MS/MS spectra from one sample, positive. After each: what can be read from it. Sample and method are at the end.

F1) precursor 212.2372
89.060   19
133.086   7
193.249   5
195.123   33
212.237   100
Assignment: Composition C14H30N+; not identified further. A better scan would help confirm this. Elutes at 15.7 min.

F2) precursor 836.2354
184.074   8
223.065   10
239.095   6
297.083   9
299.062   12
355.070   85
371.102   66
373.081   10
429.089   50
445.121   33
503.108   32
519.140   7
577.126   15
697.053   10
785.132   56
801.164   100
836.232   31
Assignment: Likely siloxane background ion. Elutes at 16.2 min.

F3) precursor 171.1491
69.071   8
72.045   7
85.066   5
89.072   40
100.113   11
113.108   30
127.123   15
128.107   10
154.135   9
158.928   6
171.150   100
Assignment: Fragments: 113.108 C6H13N2+, 89.072 C3H9N2O+. Ion C9H19N2O+, likely [M+H]+ of C9H18N2O; structure open. Elutes at 16.1 min.

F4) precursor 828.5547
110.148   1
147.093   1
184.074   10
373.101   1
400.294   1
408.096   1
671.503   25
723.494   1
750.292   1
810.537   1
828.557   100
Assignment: Ion C48H79NO8P+, likely [M+H]+ of C48H78NO8P; structure open. Elutes at 16.0 min.

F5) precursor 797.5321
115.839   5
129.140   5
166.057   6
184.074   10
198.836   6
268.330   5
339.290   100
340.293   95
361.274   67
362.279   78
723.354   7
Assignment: Ion formula probably C44H78O10P+. Elutes at 16.2 min.

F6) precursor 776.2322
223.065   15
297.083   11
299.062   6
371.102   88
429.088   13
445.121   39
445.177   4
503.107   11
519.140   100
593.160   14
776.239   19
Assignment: Likely siloxane background ion. A better scan would help confirm this. Elutes at 15.9 min.

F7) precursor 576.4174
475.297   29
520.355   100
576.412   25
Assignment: Tentative formulas, best first: C41H54NO+ (score 0.10, explains 75%). Precursor loses C4H8 to 520.355. Elutes at 16.0 min.

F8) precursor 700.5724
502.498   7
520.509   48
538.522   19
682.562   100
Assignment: Probably HexCer 34:1;O2, C40H77NO8, as [M+H]+. Elutes at 16.2 min.

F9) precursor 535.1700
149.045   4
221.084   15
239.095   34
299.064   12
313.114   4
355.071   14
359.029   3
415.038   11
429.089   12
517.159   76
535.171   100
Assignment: Tentative formulas, best first: C19H35O15S+ (score 0.59, explains 86%); C28H32BrN4O2+ (score 0.20, explains 86%). The first would be C19H34O15S as [M+H]+. If C19H35O15S+: fragment formulas: 517.159 C19H33O14S+, 299.064 C9H15O11+, 239.095 C9H19O5S+, 221.084 C9H17O4S+. Precursor loses H2O to 517.159. Elutes at 16.1 min.

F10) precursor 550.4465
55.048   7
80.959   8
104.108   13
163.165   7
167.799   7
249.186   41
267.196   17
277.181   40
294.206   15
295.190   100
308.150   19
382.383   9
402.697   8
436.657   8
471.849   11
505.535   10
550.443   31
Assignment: Tentative formulas, best first: C33H60NO5+ (score 0.44, explains 58%). Small ions: 104.108 C5H14NO+. Elutes at 16.0 min.

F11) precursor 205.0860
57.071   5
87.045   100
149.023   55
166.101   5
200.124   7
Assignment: Likely Monobutyl phthalate, CCCCOC(=O)c1ccccc1C(=O)O (C12H14O4, [M+H-H2O]+). Elutes at 15.9 min.
Chance of each structure for C12H14O4 [M+H-H2O]+: Monobutyl phthalate, CCCCOC(=O)c1ccccc1C(=O)O, p=80%; other, p=20%

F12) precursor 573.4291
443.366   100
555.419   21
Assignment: Ion C31H61N2O5S+, likely [M+H]+ of C31H60N2O5S; structure open. Class: Fatty Acyls. A better scan would help confirm this. Elutes at 15.8 min.
Chance of each structure for C31H60N2O5S [M+H]+: CCCCCCCCCCCCCCCCCCCC(=O)SCCNC(=O)CCNC(=O)C(O)C(C)(C)CO (in silico), p=17%; other, p=83%

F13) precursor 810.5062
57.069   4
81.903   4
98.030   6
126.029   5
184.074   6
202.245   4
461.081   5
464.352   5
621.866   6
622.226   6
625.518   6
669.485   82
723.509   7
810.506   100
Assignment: Ion formula probably C45H74NNaO8P+. Elutes at 16.1 min.

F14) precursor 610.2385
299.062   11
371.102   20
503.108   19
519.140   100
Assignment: Likely siloxane background ion. A better scan would help confirm this. Elutes at 15.7 min.

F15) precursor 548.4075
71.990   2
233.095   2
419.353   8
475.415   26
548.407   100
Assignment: Ion formula probably C31H59KNO4+. Another ion of the same compound would help confirm this. Elutes at 15.8 min.

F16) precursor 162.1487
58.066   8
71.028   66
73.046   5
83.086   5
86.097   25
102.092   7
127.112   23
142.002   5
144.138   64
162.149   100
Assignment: Composition C8H20NO2+; not identified further. Elutes at 16.2 min.

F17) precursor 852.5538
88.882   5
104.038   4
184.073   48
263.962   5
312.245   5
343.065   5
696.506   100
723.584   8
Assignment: Tentatively the lipid PC 42:10;O (C50H80NO9P, [M+H-H2O]+). Elutes at 15.8 min.

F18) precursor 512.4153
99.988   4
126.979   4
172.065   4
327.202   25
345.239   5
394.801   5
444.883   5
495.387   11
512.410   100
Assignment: Precursor loses NH3 to 495.387. Elutes at 15.8 min.

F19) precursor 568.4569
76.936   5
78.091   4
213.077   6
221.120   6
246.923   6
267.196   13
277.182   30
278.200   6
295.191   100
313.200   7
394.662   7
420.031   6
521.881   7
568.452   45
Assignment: Ion C33H62NO6+, likely [M+NH4]+ of C33H58O6; structure open. A better scan would help confirm this. Elutes at 16.2 min.

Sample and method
Organism or sample type: Mus musculus
MS platform: Q Exactive
Study design: LC-MS/MS data from mouse whole brain lipid extracts and lipid standard mixes were acquired to support FDR-controlled metabolite annotation for imaging mass spectrometry. The runs differ mainly in collision energy and sample type (brain extract vs standard mix).
Sample metadata: genotype: wild type; extract: chloroform lipid extract, 3x diluted; material: whole brain
Data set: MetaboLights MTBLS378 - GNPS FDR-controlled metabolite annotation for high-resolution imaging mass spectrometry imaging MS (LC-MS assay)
